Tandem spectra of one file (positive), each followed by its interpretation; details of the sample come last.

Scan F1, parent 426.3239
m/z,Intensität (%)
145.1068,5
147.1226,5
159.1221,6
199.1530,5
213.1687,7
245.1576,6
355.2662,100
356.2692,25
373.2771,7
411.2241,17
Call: [M+NH4]+ of C24H40O5; probably cholic acid, CC(CCC(=O)O)C1CCC2C3C(O)CC4CC(O)CCC4(C)C3CC(O)C12C or a near isomer. A better scan would help confirm this. Confidence 0.71. tR 5.5 min.
Structure candidates for C24H40O5 [M+NH4]+, most likely first: cholic acid, CC(CCC(=O)O)C1CCC2C3C(O)CC4CC(O)CCC4(C)C3CC(O)C12C, p=0.09; 1,3,12-Trihydroxycholan-24-oic acid, CC(CCC(=O)O)C1CCC2C3CCC4CC(O)CC(O)C4(C)C3CC(O)C12C, p=0.05; CC(CCC(=O)O)C1CC(O)C2C3CCC4CC(O)CCC4(C)C3C(O)CC12C, p=0.03; something else, p=0.83
Peak assignments: m/z 373.2771 C24H37O3+ (2 H2O + NH3 lost); m/z 355.2662 C24H35O2+ (H9NO3 lost)

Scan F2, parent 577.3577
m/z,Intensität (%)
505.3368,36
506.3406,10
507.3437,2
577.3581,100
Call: C27H54NaO11+; most likely C27H54O11 as [M+Na]+. No structure assigned. Another ion of the same compound would help confirm this. Confidence 0.84. tR 5.5 min.

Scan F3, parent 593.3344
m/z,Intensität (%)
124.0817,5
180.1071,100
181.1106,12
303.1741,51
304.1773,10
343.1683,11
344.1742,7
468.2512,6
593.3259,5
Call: Composition C33H45N4O6+; not identified further. tR 5.5 min.

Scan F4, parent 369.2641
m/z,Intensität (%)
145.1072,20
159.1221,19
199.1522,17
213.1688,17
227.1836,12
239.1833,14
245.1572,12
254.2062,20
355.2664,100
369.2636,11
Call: Best ion formula, uncertain: C21H37O5+. Another ion of the same compound would help confirm this. Much of the strong signal is not assigned to this ion. tR 5.5 min.

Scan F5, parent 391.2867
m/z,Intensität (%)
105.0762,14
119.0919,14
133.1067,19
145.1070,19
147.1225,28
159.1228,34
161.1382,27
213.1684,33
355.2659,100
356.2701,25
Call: Composition C24H39O4+; not identified further. A better scan would help confirm this. Much of the strong signal is not assigned to this ion. tR 5.5 min.

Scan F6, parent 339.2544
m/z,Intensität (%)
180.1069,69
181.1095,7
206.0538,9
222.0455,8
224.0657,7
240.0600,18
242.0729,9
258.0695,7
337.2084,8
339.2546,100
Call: Composition C18H36NaO4+; not identified further. Another ion of the same compound would help confirm this. tR 5.6 min.

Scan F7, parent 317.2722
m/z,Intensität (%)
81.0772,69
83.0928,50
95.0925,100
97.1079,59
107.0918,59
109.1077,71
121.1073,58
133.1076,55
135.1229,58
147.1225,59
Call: C18H37O4+; most likely C18H36O4 as [M+H]+. No structure assigned. Much of the strong signal is not assigned to this ion. tR 5.6 min.

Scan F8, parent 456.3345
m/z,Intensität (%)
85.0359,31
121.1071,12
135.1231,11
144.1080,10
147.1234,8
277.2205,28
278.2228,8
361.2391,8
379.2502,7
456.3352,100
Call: Best ion formula, uncertain: C25H46NO6+. tR 5.6 min.

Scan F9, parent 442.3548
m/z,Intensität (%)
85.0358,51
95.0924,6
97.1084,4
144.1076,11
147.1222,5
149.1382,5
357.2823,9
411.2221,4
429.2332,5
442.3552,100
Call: Best ion formula, uncertain: C25H48NO5+. tR 5.7 min.

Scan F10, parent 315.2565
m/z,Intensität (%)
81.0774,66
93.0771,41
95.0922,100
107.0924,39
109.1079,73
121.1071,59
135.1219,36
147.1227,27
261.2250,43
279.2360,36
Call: Composition C18H35O4+; not identified further. Another ion of the same compound would help confirm this. Much of the strong signal is not assigned to this ion. tR 5.8 min.

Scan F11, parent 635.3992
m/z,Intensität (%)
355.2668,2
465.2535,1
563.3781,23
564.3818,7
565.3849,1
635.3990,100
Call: C30H60NaO12+; most likely C30H60O12 as [M+Na]+. No structure assigned. Another ion of the same compound would help confirm this. Confidence 0.77. tR 5.8 min.

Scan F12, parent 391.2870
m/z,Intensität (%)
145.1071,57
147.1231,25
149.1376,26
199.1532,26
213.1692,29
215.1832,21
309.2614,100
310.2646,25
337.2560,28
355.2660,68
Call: Composition C24H39O4+; not identified further. A better scan would help confirm this. Much of the strong signal is not assigned to this ion. tR 5.8 min.

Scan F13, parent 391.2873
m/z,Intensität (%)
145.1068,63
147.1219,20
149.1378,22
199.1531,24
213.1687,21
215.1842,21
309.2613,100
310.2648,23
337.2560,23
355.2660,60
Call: Composition C24H39O4+; not identified further. A better scan would help confirm this. Much of the strong signal is not assigned to this ion. tR 5.8 min.

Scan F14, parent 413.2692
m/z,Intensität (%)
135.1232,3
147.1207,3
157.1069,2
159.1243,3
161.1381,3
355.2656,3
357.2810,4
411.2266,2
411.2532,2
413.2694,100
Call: Composition C24H38NaO4+; not identified further. A better scan would help confirm this. tR 5.8 min.

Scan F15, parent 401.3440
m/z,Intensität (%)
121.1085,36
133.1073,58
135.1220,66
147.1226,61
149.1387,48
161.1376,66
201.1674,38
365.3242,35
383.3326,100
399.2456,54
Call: Composition C27H45O2+; not identified further. Much of the strong signal is not assigned to this ion. tR 5.9 min.

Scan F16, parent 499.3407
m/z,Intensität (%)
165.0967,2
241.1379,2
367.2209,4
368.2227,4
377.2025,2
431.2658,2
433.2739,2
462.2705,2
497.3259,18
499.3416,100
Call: Best ion formula, uncertain: C29H48NaO5+. A better scan would help confirm this. tR 5.9 min.

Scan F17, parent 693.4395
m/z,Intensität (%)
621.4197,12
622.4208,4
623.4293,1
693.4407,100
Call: C33H66NaO13+; most likely C33H66O13 as [M+Na]+. No structure assigned. Another ion of the same compound would help confirm this. Confidence 0.76. tR 6.0 min.

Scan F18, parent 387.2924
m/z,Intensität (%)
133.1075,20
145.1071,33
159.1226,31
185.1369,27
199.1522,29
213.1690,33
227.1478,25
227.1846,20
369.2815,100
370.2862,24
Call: Composition C25H39O3+; not identified further. A better scan would help confirm this. Much of the strong signal is not assigned to this ion. tR 6.1 min.

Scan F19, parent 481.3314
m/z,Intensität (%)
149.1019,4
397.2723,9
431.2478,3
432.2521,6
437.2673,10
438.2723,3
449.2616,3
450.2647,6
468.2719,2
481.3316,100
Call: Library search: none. No formula scored well. tR 6.2 min.

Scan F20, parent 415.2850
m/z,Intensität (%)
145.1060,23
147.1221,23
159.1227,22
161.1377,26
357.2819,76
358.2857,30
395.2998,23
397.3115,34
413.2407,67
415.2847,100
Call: Composition C24H40NaO4+; not identified further. A better scan would help confirm this. Much of the strong signal is not assigned to this ion. tR 6.2 min.

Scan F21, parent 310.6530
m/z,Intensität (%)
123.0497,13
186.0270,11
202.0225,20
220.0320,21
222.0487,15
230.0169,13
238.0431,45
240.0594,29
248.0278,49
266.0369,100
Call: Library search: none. No formula scored well. tR 6.3 min.

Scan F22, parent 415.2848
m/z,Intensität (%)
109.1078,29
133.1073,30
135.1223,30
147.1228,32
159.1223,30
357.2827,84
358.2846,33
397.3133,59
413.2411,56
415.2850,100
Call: Composition C24H40NaO4+; not identified further. A better scan would help confirm this. Much of the strong signal is not assigned to this ion. tR 6.3 min.

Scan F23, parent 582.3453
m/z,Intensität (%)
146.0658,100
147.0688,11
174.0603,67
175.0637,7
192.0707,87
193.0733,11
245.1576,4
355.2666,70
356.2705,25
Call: Composition C34H48NO7+; not identified further. A better scan would help confirm this. tR 6.3 min.

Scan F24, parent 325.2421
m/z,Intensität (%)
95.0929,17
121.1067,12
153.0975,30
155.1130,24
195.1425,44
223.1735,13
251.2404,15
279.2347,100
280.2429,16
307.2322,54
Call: Best ion formula, uncertain: C19H33O4+. A better scan would help confirm this. tR 6.3 min.

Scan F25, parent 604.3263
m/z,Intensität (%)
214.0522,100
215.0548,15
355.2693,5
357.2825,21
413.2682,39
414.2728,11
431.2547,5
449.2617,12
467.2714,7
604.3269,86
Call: Best ion formula, uncertain: C34H47NNaO7+. Confidence 0.64. tR 6.3 min.
Structure candidates for C34H47NO7 [M+Na]+, most likely first: CC(CCC(=O)O)C1CCC2C3C(O)CC4CC(OC(=O)CC5C(=O)Nc6ccccc65)CCC4(C)C3CC(O)C12C (in silico), p=0.23; something else, p=0.77
Peak assignments: m/z 604.3269 C34H47NNaO7+ precursor; m/z 431.2547 C27H36NaO3+; m/z 357.2825 C24H37O2+; m/z 214.0522 C12H8NO3+

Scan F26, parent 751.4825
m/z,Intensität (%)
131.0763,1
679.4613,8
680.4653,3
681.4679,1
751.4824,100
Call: Best ion formula, uncertain: C36H72NaO14+. Another ion of the same compound would help confirm this. Confidence 0.79. tR 6.3 min.

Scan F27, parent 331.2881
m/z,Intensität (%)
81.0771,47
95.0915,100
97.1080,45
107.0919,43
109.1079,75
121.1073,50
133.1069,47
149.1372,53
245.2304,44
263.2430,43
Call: C19H39O4+; most likely C19H38O4 as [M+H]+. No structure assigned. Much of the strong signal is not assigned to this ion. tR 6.4 min.

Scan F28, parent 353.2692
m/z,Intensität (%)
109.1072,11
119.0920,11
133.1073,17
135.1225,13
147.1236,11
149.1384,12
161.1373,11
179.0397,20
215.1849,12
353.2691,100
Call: Best ion formula, uncertain: C21H37O4+. A better scan would help confirm this. Much of the strong signal is not assigned to this ion. tR 6.4 min.

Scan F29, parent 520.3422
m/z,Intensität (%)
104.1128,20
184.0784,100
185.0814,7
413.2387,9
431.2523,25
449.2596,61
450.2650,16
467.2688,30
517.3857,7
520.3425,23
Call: A weak lead: LPC 18:2, C26H50NO7P, [M+H]+. A better scan would help confirm this. Confidence 0.50. tR 6.5 min.
Peak assignments: m/z 520.3425 C26H51NO7P+ precursor; m/z 184.0784 C12H10NO+

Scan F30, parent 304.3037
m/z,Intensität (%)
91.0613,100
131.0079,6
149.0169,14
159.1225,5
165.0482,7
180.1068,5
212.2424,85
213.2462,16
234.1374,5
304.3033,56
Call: Best ion formula, uncertain: C21H38N+. A better scan would help confirm this. Much of the strong signal is not assigned to this ion. tR 6.5 min.

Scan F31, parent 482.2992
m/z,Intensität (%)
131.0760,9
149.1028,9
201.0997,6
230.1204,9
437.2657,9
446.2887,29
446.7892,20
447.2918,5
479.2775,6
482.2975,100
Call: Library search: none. No formula scored well. tR 6.6 min.

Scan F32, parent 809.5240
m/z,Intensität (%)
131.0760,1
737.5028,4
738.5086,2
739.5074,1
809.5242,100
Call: C39H78NaO15+; most likely C39H78O15 as [M+Na]+. No structure assigned. Another ion of the same compound would help confirm this. Confidence 0.70. tR 6.6 min.

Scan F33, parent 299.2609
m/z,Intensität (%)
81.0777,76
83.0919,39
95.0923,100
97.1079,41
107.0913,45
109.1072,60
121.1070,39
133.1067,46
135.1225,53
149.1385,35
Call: Composition C18H35O3+; not identified further. Another ion of the same compound would help confirm this. Much of the strong signal is not assigned to this ion. tR 6.7 min.

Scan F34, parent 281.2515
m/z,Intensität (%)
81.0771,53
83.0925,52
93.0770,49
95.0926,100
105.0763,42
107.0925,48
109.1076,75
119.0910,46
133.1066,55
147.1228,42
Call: Composition C18H33O2+; not identified further. Much of the strong signal is not assigned to this ion. tR 6.8 min.

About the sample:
Species: Mus musculus
Mass spectrometer: impact
Preparation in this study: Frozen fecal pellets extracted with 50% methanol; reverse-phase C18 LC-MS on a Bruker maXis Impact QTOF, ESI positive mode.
Material: feces
Latitude and longitude as deposited: 32.84 N, 117.26 W
Method: LC-MS C18 positive ESI, maXis Impact
Extract: 50% methanol
Health: Chagas disease (infected)
Time: day 49 post-infection
Treatment: Trypanosoma cruzi infection (CL+Luc)
Infection phase: post
